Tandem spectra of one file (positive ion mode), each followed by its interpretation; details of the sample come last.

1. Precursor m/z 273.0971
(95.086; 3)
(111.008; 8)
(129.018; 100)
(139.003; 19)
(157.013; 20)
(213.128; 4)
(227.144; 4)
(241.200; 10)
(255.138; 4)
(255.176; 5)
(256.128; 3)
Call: Best ion formula, uncertain: C12H17O7+. Estimated probability 0.75. Eluted at 581 s.
Peaks: 157.013 = C6H5O5+; 129.018 = C5H5O4+; 111.008 = C5H3O3+

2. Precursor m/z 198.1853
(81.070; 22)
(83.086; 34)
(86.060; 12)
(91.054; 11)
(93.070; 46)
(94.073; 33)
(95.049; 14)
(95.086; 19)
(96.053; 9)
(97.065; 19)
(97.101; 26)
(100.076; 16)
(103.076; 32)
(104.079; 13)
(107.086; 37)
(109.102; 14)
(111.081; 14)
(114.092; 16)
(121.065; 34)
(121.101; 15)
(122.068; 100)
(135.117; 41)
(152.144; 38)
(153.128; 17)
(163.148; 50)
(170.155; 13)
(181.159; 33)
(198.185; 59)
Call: Likely formula C12H23NO ([M+H]+, ion C12H24NO+). Estimated probability 0.87. Eluted at 448 s.
Peaks: 198.185 = C12H24NO+ precursor; 181.159 = C12H21O+ loss of NH3; 170.155 = C10H20NO+ loss of C2H4; 163.148 = C12H19+ loss of H2O + NH3; 153.128 = C10H17O+ loss of C2H7N; 152.144 = C10H18N+ loss of C2H6O; 135.117 = C10H15+ loss of C2H9NO; 121.101 = C9H13+ loss of C3H11NO; 114.092 = C6H12NO+ loss of C6H12; 111.081 = C7H11O+ loss of C5H13N; 109.102 = C8H13+ loss of C4H11NO; 107.086 = C8H11+ loss of C4H13NO; 100.076 = C5H10NO+ loss of C7H14; 97.101 = C7H13+; 97.065 = C6H9O+; 95.086 = C7H11+; 95.049 = C6H7O+; 93.070 = C7H9+; 91.054 = C7H7+; 86.060 = C4H8NO+; 83.086 = C6H11+; 81.070 = C6H9+

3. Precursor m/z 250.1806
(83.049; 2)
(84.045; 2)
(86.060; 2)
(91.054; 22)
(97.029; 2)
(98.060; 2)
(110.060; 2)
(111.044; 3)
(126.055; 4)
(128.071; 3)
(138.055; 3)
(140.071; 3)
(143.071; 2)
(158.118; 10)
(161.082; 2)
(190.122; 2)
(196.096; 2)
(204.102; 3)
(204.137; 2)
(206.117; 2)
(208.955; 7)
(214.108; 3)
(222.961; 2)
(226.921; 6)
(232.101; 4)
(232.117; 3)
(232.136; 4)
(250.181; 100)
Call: Likely formula C15H23NO2 ([M+H]+, ion C15H24NO2+). Estimated probability 0.79. Eluted at 50 s.
Peaks: 250.181 = C15H24NO2+ precursor; 206.117 = C12H16NO2+ loss of C3H8; 190.122 = C12H16NO+ loss of C3H8O; 158.118 = C8H16NO2+ loss of C7H8; 140.071 = C7H10NO2+; 138.055 = C7H8NO2+; 128.071 = C6H10NO2+; 126.055 = C6H8NO2+; 111.044 = C6H7O2+; 110.060 = C6H8NO+; 98.060 = C5H8NO+; 97.029 = C5H5O2+; 91.054 = C7H7+; 86.060 = C4H8NO+; 84.045 = C4H6NO+; 83.049 = C5H7O+

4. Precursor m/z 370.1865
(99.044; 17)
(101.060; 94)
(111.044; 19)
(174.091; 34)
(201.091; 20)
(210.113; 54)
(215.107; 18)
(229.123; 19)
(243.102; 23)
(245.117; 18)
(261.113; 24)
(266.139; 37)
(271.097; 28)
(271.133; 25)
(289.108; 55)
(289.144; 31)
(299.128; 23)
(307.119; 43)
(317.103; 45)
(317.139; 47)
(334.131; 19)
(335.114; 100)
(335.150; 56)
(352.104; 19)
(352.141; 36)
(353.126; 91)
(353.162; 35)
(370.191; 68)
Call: Mass differences fit H2O + NH3 to 335.150. By mass alone: 174.091 C11H12NO+, 111.044 C6H7O2+, 101.060 C5H9O2+, 99.044 C5H7O2+. No formula scored well. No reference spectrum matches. Eluted at 208 s.

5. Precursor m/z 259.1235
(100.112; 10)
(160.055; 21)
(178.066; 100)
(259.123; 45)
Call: By mass alone: 100.112 C6H14N+. Formula candidates: C18H15N2+ (46% of fragment height). Top candidate: [M+H]+ of C18H14N2. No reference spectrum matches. Eluted at 88 s.

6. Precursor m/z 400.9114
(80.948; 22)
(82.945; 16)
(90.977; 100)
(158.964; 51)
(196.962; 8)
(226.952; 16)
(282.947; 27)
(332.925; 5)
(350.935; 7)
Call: Reads as inorganic or metal-containing ion. Estimated probability 0.65. Eluted at 37 s.

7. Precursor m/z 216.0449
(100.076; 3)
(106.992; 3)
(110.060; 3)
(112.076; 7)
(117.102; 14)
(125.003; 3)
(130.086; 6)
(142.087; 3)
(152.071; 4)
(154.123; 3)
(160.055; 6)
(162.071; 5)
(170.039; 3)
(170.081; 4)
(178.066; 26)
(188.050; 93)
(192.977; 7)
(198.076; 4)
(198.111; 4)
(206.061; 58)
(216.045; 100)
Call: Mass differences fit CO to 188.050. By mass alone: 112.076 C6H10NO+. No formula scored well. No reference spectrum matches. Eluted at 98 s.

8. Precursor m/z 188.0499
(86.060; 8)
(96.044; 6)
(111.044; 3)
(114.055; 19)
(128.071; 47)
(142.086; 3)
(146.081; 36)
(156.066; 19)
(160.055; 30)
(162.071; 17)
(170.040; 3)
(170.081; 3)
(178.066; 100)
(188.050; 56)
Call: Mass differences fit CO to 160.055. By mass alone: 128.071 C6H10NO2+, 114.055 C5H8NO2+, 96.044 C5H6NO+, 86.060 C4H8NO+. No formula scored well. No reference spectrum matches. Eluted at 97 s.

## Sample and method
Source given for the study: environmental samples
Acquired on: Q Exactive
Study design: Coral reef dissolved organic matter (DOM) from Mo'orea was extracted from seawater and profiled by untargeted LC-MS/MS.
Method: Q Exactive LC-MS/MS, PPL extract
Material: seawater DOM (PPL extract)
Setting: coral reef, Mo'orea
Study: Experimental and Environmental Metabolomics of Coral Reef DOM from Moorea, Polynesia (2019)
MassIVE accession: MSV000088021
